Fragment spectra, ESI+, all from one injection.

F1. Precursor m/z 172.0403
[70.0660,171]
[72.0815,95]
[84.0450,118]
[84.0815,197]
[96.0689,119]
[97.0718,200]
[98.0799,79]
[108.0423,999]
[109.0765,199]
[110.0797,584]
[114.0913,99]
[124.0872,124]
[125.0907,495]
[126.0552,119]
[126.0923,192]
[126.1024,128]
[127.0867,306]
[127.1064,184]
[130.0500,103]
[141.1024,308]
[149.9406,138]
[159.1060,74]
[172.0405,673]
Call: Composition C5H11NNaO2S+; not identified further. Another ion of the same compound would help confirm this. Observed at 18 s.

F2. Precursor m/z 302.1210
[80.9486,160]
[104.9488,22]
[143.0315,619] C4H8NaO4+
[150.0139,34]
[170.0919,30]
[176.0658,260]
[182.0788,999] C7H13NNaO3+
[183.0817,42]
[184.9800,162]
[186.9117,51]
[191.0405,43]
[202.0696,37]
[204.9221,39]
[222.1098,38]
[242.9386,40]
[244.8706,62]
[244.9348,27]
[258.1304,38]
[266.0988,42]
[287.1349,31]
[300.2568,29]
[302.1211,477] C11H21NNaO7+ precursor
Call: C11H21NNaO7+; most likely C11H21NO7 as [M+Na]+. No structure assigned. A better scan would help confirm this. Confidence 0.92. Observed at 22 s.
Possible structures for C11H21NO7 [M+Na]+ (probability): CC(C)C(NC(C=O)C(O)C(O)C(O)CO)C(=O)O 0.30; other 0.70

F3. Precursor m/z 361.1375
[143.0314,273] C4H8NaO4+
[241.0947,999] C12H14N2NaO2+
[251.2279,62]
[284.2183,65]
[356.1325,66]
[361.1385,110] C16H22N2NaO6+ precursor
Call: C16H22N2NaO6+; most likely C16H22N2O6 as [M+Na]+. No structure assigned. Another ion of the same compound would help confirm this. Confidence 0.73. Observed at 26 s.

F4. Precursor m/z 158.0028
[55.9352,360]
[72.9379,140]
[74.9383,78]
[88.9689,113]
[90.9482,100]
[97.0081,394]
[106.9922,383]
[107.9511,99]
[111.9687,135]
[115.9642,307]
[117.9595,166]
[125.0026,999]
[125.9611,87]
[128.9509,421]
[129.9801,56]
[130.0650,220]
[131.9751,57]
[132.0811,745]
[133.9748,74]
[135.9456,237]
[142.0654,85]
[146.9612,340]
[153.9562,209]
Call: No confident match or formula. Observed at 63 s.

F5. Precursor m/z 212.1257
[50.8981,56]
[79.9565,56]
[84.9601,194]
[100.9206,80]
[166.7968,69]
[185.0594,90]
[194.1153,999] C9H17NNaO2+ loss of H2O
[209.2298,72]
[212.1263,433] C9H19NNaO3+ precursor
Call: Ion formula probably C9H19NNaO3+. Confidence 0.52. Observed at 152 s.

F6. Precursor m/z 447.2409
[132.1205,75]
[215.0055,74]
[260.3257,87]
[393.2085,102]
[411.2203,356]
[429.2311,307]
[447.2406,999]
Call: Precursor loses H2O to 429.2311, 2 H2O to 411.2203. Observed at 298 s.

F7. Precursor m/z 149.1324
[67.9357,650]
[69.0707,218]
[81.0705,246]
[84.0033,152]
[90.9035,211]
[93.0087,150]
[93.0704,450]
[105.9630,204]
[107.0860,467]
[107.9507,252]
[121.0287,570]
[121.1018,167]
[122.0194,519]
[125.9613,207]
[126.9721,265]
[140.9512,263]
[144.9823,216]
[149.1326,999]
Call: Ion formula probably C11H17+. Observed at 309 s.

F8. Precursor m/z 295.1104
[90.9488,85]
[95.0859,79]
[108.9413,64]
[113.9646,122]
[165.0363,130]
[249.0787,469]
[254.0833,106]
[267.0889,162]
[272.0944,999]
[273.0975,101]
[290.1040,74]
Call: Probably not a sample metabolite as such: iron adduct ion, FeC13H23N2O2+. Confidence 0.70. Observed at 325 s.

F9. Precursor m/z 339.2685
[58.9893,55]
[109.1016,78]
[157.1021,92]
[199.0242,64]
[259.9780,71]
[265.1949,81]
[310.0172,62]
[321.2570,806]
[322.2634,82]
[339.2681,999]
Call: Ion formula probably C24H35O+. Observed at 342 s.

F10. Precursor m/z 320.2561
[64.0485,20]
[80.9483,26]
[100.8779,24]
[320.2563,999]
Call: Composition C18H35NNaO2+; not identified further. Another ion of the same compound would help confirm this. Observed at 352 s.

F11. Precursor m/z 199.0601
[60.9279,48]
[74.0971,150]
[79.0548,405] C6H7+
[81.0705,317] C6H9+
[91.0550,87] C7H7+
[97.0656,104] C6H9O+
[107.0492,90] C7H7O+ loss of C2H4O4
[109.0652,999] C7H9O+ loss of C2H2O4
[115.9646,64]
[125.0595,86] C7H9O2+ loss of C2H2O3
[146.9619,60]
[153.0547,313] C8H9O3+ loss of CH2O2
[154.0583,94]
[181.0496,173] C9H9O4+ loss of H2O
Call: C9H11O5+; most likely C9H10O5 as [M+H]+. No structure assigned. Confidence 0.86. Observed at 354 s.

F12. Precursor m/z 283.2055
[153.8042,53]
[159.0805,300] C11H11O+
[161.0960,494] C11H13O+
[243.1363,109]
[280.7345,56]
[283.2056,999] C20H27O+ precursor
Call: Ion formula probably C20H27O+. Confidence 0.51. Observed at 369 s.

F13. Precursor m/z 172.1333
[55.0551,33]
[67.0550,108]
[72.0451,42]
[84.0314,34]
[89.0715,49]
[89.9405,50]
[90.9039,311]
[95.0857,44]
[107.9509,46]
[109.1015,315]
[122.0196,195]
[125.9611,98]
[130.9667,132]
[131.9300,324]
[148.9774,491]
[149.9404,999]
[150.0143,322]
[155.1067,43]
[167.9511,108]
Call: Ion formula probably C9H18NO2+. Much of the strong signal is not assigned to this ion. Observed at 379 s.

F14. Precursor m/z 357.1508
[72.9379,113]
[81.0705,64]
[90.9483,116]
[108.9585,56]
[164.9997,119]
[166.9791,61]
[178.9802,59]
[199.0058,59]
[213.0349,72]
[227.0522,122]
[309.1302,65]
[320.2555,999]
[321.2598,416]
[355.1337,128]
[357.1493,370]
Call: Probably not a sample metabolite as such: iron adduct ion, FeC12H33N2O4S+. Confidence 0.75. Observed at 395 s.

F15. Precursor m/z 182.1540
[55.0552,157] C4H7+
[67.0550,298] C5H7+
[69.0706,260] C5H9+
[72.9379,186]
[81.0705,881] C6H9+
[83.0860,104] C6H11+ loss of C5H9NO
[90.9484,95]
[95.0860,187] C7H11+ loss of C4H9NO
[97.0653,160] C6H9O+ loss of C5H11N
[105.0704,247] C8H9+ loss of C3H11NO
[107.0858,110] C8H11+ loss of C3H9NO
[113.9640,999]
[114.0912,133] C6H12NO+ loss of C5H8
[116.9722,183]
[118.9676,941]
[119.0858,214] C9H11+ loss of C2H9NO
[121.1016,306] C9H13+ loss of C2H7NO
[123.1170,801] C9H15+ loss of C2H5NO
[126.0916,119] C7H12NO+ loss of C4H8
[131.9744,734]
[140.0680,243]
[141.9586,209]
[141.9834,402]
[147.1169,873] C11H15+ loss of H2O + NH3
[155.9746,220]
[159.9693,362]
[165.1278,533] C11H17O+ loss of NH3
[182.1543,566] C11H20NO+ precursor
Call: Composition C11H20NO+; not identified further. Confidence 0.97. Observed at 400 s.

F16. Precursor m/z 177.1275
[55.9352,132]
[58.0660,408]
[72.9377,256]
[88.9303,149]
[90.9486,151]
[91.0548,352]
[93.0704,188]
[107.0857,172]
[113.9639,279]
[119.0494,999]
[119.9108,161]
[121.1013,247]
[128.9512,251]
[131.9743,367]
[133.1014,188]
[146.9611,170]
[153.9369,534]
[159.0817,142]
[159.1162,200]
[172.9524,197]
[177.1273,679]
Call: Composition C12H17O+; not identified further. A better scan would help confirm this. Observed at 416 s.

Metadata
Sample origin: Rattus norvegicus
Mass spectrometer: Q Exactive
This injection: latitude and longitude as deposited: 42.06 N, 87.67 W; material: blood plasma; extract: methanol-water methanol-water (4:1); treatment: prebiotic diet (GOS and polydextrose); strain: Sprague Dawley; sleep: ad libitum; time: time point 4; method: C18 reverse phase, positive mode, Q Exactive
Title: ONR Primary - Stool and Plasma
MassIVE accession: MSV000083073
